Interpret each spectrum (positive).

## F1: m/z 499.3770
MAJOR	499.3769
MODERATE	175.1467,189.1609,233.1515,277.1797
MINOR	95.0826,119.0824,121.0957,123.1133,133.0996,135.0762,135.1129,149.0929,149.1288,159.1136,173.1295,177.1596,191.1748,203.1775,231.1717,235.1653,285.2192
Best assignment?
Ion formula C32H51O4+; adduct and structure open. This scan alone may not settle the call. RT 7.5 min.

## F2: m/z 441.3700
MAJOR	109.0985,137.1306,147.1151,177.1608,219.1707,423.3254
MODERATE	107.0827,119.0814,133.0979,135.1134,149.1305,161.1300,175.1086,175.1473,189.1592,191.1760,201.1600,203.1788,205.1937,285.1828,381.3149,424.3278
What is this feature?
Best ion formula, uncertain: C30H49O2+. Some main peaks are unassigned, so the spectrum may be mixed. RT 7.5 min.

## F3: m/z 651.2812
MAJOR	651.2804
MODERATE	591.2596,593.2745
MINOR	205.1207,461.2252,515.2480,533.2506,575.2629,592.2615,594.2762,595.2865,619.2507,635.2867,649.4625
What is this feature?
Best ion formula, uncertain: C37H39N4O7+. This scan alone may not settle the call. RT 7.6 min.

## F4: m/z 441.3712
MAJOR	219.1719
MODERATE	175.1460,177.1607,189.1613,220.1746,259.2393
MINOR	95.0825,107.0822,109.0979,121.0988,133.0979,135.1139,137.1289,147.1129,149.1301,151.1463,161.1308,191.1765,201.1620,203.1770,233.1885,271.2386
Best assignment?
Ion formula C30H49O2+; adduct and structure open. This scan alone may not settle the call. Some main peaks are unassigned, so the spectrum may be mixed. RT 7.6 min.

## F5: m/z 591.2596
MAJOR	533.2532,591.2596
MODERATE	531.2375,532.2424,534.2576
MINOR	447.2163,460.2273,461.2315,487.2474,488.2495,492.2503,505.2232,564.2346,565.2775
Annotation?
Best ion formula, uncertain: C35H35N4O5+. This ion alone may not settle the call. RT 7.5 min.

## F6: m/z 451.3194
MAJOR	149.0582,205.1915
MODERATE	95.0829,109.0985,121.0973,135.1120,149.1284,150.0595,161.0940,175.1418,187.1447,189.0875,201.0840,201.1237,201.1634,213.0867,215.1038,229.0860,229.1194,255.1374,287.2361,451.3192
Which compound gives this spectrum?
Best ion formula, uncertain: C30H43O3+. This scan alone may not settle the call. Some main peaks are unassigned, so the spectrum may be mixed. RT 7.6 min.

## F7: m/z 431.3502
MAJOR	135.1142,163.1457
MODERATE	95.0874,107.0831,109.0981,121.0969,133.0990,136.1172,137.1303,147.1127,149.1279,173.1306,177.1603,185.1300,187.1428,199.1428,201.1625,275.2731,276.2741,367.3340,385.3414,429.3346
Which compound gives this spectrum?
Best ion formula, uncertain: C28H47O3+. Some main peaks are unassigned, so the spectrum may be mixed. RT 7.5 min.

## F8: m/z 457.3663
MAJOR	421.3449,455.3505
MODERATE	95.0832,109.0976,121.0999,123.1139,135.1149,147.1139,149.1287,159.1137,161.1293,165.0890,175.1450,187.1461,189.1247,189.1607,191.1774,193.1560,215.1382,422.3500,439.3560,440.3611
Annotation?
Ion formula C30H49O3+; adduct and structure open. This scan alone may not settle the call. Some main peaks are unassigned, so the spectrum may be mixed. RT 7.4 min.

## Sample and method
Sample origin: Atta texana
MS platform: maXis
Run details: extract: dichloromethane-methanol (2:1); method: C18 reversed phase LC, maXis Q-TOF, ESI positive; setting: fungus garden layer D; material: fungus garden
Study: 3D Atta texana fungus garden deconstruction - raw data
Tags: Atta texana, Fungus-growing Atta texana
